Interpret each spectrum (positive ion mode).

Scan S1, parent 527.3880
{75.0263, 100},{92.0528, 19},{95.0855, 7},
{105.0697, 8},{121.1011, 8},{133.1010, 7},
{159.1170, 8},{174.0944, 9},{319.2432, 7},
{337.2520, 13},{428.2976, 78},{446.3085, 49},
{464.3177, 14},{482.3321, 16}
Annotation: C29H55N2O4S+; most likely C29H51NO4S as [M+NH4]+. No structure assigned. Class: Steroids and steroid derivatives. RT 5.9 min.
Peak assignments: 464.3177: C27H46NO3S+ (loss of C2H9NO); 446.3085: C27H44NO2S+ (loss of C2H11NO2); 428.2976: C27H42NOS+ (loss of C2H13NO3); 337.2520: C16H37N2O3S+; 174.0944: C8H16NOS+; 159.1170: C12H15+; 133.1010: C10H13+; 121.1011: C9H13+; 105.0697: C8H9+; 95.0855: C7H11+; 92.0528: C3H10NS+; 75.0263: C3H7S+

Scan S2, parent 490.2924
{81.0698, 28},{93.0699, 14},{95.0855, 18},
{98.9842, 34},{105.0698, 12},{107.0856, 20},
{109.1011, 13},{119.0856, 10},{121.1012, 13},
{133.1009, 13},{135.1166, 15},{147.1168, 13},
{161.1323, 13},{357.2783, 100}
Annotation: Ion formula probably C24H45NO7P+. RT 5.9 min.
Peak assignments: 161.1323: C12H17+; 147.1168: C11H15+; 135.1166: C10H15+; 133.1009: C10H13+; 121.1012: C9H13+; 119.0856: C9H11+; 109.1011: C8H13+; 107.0856: C8H11+; 105.0698: C8H9+; 98.9842: H4O4P+; 95.0855: C7H11+; 93.0699: C7H9+; 81.0698: C6H9+

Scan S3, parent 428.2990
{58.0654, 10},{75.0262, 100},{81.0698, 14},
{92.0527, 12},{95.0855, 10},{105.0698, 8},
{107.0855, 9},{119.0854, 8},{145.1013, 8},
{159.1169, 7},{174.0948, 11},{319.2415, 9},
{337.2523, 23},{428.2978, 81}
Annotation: Ion formula probably C27H42NOS+. RT 5.9 min.
Ranked candidates for C27H45NO3S [M+H-2H2O]+: CSCCNC(=O)CCC(C)C1CCC2C3C=CC4CC(O)CCC4(C)C3CC(O)C12C (in silico): 0.19; something else: 0.81
Peak assignments: 428.2978: C27H42NOS+ (precursor); 337.2523: C24H33O+ (loss of C3H9NS); 319.2415: C24H31+; 174.0948: C8H16NOS+; 159.1169: C12H15+; 145.1013: C11H13+; 119.0854: C9H11+; 107.0855: C8H11+; 105.0698: C8H9+; 95.0855: C7H11+; 92.0527: C3H10NS+; 81.0698: C6H9+; 75.0262: C3H7S+; 58.0654: C3H8N+

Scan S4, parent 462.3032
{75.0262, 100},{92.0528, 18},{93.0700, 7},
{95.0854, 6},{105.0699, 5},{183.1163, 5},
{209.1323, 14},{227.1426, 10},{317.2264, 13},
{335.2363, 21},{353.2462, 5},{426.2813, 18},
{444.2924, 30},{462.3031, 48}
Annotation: Ion formula probably C27H44NO3S+. RT 5.9 min.
Peak assignments: 462.3031: C27H44NO3S+ (precursor); 444.2924: C27H42NO2S+ (loss of H2O); 426.2813: C27H40NOS+ (loss of 2 H2O); 353.2462: C24H33O2+; 335.2363: C24H31O+; 317.2264: C24H29+; 227.1426: C16H19O+; 209.1323: C16H17+; 183.1163: C14H15+; 105.0699: C8H9+; 95.0854: C7H11+; 93.0700: C7H9+; 92.0528: C3H10NS+; 75.0262: C3H7S+

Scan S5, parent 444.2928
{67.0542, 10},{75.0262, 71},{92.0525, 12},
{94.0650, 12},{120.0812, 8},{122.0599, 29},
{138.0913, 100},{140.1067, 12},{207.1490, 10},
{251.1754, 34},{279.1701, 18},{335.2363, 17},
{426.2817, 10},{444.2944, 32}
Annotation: Tentatively CSCCNC(=O)CCC(C)C1CCC2C3C(=O)CC4CC(O)CCC4(C)C3CC(O)C12C (C27H45NO4S, [M+H-2H2O]+). RT 5.9 min.
Peak assignments: 444.2944: C27H42NO2S+ (precursor); 426.2817: C27H40NOS+ (loss of H2O); 335.2363: C24H31O+; 140.1067: C8H14NO+; 138.0913: C8H12NO+; 122.0599: C7H8NO+; 120.0812: C8H10N+; 94.0650: C6H8N+; 92.0525: C3H10NS+; 75.0262: C3H7S+; 67.0542: C5H7+

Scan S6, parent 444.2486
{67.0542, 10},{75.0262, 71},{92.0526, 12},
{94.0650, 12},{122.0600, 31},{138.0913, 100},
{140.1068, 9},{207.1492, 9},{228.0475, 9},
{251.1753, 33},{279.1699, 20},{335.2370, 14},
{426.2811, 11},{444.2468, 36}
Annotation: Low-mass fragments fit 140.1068 C8H14NO+, 138.0913 C8H12NO+, 122.0600 C7H8NO+, 94.0650 C6H8N+, 67.0542 C5H7+. RT 5.9 min.

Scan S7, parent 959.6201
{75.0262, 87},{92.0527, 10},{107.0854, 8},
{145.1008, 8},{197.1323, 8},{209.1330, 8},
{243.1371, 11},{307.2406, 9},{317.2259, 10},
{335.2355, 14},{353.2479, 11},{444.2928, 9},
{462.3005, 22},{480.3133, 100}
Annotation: Ion formula probably C54H91N2O8S2+. Class: Steroids and steroid derivatives. RT 6.0 min.
Peak assignments: 480.3133: C27H46NO4S+; 462.3005: C30H40NO3+; 444.2928: C27H42NO2S+; 307.2406: C15H35N2O2S+; 243.1371: C16H19O2+; 209.1330: C16H17+; 197.1323: C15H17+; 145.1008: C11H13+; 107.0854: C8H11+; 92.0527: C3H10NS+; 75.0262: C3H7S+

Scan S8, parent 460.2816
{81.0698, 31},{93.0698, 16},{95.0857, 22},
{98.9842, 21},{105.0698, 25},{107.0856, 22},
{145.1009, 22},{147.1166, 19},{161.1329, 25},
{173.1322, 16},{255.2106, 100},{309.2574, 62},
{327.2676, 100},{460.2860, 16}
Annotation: Ranked ion formulas (unconfirmed): C23H43NO6P+ (96% of fragment height). Low-mass fragments fit 173.1322 C13H17+, 161.1329 C12H17+, 147.1166 C11H15+, 145.1009 C11H13+, 107.0856 C8H11+, 105.0698 C8H9+, 95.0857 C7H11+, 93.0698 C7H9+, 81.0698 C6H9+. RT 6.0 min.

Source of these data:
Species: Mus musculus
MS platform: Q Exactive
Preparation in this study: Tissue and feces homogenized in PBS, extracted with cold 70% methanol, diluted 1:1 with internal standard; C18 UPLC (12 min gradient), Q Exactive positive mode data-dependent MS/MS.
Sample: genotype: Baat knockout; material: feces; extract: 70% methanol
Project: BAAT knockout mouse metabolome
Keywords: Mouse, bile acid, BAAT
